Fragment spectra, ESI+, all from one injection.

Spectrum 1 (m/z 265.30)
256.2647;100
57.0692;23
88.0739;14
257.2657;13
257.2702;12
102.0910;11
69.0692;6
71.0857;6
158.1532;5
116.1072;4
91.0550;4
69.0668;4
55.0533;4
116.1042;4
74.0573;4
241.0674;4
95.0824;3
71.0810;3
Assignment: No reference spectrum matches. No confident formula. Eluted at 23.3 min.

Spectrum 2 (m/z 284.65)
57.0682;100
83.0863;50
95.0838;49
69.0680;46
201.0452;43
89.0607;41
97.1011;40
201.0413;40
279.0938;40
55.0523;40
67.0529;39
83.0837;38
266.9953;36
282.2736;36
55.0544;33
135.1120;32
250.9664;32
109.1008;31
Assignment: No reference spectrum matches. No confident formula. By mass alone: 55.0544 C4H7+. Eluted at 23.3 min.

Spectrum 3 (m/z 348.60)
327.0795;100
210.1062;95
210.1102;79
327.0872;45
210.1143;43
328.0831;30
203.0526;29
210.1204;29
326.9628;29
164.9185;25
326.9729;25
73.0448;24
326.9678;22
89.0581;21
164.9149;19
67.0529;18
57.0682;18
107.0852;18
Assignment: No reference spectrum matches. No confident formula. By mass alone: 107.0852 C8H11+. Eluted at 23.3 min.

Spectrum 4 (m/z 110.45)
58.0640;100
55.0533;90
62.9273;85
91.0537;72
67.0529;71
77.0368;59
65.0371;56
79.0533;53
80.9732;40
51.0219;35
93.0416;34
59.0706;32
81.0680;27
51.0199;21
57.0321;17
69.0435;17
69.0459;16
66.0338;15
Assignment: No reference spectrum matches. No confident formula. Eluted at 23.3 min.

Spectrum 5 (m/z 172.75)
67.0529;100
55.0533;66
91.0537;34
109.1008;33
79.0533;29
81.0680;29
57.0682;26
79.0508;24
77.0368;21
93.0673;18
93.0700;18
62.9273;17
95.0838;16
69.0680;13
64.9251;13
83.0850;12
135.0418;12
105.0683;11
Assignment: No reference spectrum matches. No confident formula. Eluted at 23.3 min.

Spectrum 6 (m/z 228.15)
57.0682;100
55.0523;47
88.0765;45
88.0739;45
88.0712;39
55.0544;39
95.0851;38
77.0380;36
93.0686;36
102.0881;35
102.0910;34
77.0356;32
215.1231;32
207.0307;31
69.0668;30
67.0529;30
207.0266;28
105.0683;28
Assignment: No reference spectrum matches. No confident formula. By mass alone: 95.0851 C7H11+, 55.0544 C4H7+. Eluted at 23.3 min.

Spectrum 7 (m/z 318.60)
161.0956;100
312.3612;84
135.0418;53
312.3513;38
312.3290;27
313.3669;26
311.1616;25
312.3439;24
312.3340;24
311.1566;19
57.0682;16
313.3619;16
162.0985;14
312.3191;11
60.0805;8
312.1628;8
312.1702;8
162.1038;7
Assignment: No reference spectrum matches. No confident formula. By mass alone: 60.0805 C3H10N+. Eluted at 23.3 min.

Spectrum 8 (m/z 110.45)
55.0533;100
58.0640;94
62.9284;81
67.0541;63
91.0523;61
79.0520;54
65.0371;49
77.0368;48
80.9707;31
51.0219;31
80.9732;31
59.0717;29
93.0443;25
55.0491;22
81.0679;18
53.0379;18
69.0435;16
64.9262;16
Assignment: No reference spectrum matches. No confident formula. Eluted at 23.3 min.

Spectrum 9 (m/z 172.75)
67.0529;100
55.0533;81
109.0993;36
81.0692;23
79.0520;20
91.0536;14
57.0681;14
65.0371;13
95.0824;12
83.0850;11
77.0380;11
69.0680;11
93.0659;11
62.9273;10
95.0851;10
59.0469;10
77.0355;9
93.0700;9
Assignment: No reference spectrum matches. No confident formula. Eluted at 23.3 min.

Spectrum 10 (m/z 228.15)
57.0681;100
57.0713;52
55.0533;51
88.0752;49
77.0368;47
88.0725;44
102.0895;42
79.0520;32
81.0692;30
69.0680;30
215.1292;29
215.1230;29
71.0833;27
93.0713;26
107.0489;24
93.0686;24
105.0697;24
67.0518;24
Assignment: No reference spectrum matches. No confident formula. By mass alone: 105.0697 C8H9+. Eluted at 23.3 min.

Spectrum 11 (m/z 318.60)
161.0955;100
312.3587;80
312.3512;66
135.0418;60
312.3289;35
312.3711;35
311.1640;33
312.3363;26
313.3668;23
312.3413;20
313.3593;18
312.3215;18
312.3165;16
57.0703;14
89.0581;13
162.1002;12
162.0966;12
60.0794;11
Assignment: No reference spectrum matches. No confident formula. By mass alone: 57.0703 C4H9+. Eluted at 23.3 min.

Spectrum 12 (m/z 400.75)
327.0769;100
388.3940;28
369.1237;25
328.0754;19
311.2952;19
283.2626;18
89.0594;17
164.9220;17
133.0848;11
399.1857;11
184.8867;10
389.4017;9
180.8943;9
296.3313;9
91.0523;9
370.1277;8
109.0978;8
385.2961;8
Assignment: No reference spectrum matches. No confident formula. By mass alone: 89.0594 C4H9O2+. Possible markers: 89.0594 (polyethylene glycol unit). Eluted at 23.3 min.

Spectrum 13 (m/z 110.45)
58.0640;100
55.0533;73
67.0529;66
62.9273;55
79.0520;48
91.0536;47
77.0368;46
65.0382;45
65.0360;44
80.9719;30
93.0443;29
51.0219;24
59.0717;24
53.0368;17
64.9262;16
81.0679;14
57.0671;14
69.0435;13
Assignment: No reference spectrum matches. No confident formula. Eluted at 23.3 min.

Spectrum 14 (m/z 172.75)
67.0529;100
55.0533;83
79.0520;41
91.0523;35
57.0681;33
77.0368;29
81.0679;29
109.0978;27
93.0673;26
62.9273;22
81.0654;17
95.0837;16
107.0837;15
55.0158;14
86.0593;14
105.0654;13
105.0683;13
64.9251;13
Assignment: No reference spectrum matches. No confident formula. Eluted at 23.3 min.

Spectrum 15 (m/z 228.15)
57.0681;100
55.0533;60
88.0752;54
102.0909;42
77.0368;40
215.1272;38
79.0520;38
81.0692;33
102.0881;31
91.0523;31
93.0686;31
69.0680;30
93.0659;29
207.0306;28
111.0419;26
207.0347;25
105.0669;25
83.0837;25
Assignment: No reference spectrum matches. No confident formula. Eluted at 23.3 min.

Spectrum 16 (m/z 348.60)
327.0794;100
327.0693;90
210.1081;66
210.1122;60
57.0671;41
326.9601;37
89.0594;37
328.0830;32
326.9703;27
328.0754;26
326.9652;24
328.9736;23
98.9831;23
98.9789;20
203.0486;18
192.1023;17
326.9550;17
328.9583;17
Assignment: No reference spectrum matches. No confident formula. By mass alone: 89.0594 C4H9O2+. Possible markers: 89.0594 (polyethylene glycol unit). Eluted at 23.3 min.

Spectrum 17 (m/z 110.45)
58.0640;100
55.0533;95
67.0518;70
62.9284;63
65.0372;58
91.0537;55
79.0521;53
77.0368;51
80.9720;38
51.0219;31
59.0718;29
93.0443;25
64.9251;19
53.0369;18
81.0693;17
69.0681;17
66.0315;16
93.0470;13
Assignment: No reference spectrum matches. No confident formula. Eluted at 23.3 min.

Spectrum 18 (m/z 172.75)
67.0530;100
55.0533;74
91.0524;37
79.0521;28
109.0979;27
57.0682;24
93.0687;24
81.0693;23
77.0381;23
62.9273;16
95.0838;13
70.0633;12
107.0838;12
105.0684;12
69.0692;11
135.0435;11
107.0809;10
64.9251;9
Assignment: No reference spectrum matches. No confident formula. Eluted at 23.3 min.

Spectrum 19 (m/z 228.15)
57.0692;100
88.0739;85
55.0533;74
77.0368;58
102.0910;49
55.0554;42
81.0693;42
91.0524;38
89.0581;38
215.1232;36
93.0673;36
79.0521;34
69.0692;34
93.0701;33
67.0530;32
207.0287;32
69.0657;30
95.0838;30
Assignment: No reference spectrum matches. No confident formula. By mass alone: 93.0701 C7H9+. Eluted at 23.3 min.

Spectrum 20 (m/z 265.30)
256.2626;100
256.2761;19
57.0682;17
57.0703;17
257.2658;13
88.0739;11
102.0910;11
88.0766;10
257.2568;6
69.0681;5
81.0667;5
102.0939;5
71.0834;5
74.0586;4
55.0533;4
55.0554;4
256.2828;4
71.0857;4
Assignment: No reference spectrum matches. No confident formula. By mass alone: 57.0703 C4H9+. Eluted at 23.3 min.

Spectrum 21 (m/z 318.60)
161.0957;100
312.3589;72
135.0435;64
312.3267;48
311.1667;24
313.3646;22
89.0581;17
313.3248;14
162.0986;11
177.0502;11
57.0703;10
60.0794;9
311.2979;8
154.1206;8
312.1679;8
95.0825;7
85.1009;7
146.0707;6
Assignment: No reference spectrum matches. No confident formula. By mass alone: 85.1009 C6H13+, 57.0703 C4H9+. Eluted at 23.3 min.

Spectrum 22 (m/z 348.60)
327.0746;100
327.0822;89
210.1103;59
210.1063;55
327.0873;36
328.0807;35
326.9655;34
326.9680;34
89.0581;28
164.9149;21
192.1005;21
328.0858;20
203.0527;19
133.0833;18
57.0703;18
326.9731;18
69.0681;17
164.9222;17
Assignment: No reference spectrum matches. No confident formula. By mass alone: 57.0703 C4H9+. Eluted at 23.3 min.

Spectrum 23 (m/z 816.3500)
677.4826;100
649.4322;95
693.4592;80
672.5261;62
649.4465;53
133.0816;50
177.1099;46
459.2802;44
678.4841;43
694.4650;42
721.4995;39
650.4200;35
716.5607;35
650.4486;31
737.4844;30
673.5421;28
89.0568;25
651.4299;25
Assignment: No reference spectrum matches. No confident formula. Eluted at 23.3 min.

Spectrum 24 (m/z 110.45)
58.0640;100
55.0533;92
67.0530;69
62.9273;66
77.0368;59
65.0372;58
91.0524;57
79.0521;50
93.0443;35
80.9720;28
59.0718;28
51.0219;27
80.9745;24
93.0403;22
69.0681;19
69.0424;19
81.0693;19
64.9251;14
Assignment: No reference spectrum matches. No confident formula. Eluted at 23.3 min.

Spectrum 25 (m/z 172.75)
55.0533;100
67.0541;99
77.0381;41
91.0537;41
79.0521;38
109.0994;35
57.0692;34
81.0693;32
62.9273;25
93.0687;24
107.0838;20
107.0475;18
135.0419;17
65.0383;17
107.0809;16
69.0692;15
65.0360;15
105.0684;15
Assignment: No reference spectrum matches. No confident formula. Eluted at 23.3 min.

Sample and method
Source given for the study: Water
Preparation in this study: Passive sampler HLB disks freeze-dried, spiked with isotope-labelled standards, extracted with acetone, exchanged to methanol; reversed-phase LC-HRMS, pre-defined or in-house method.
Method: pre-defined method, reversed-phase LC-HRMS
Material: drinking water passive sampler extract
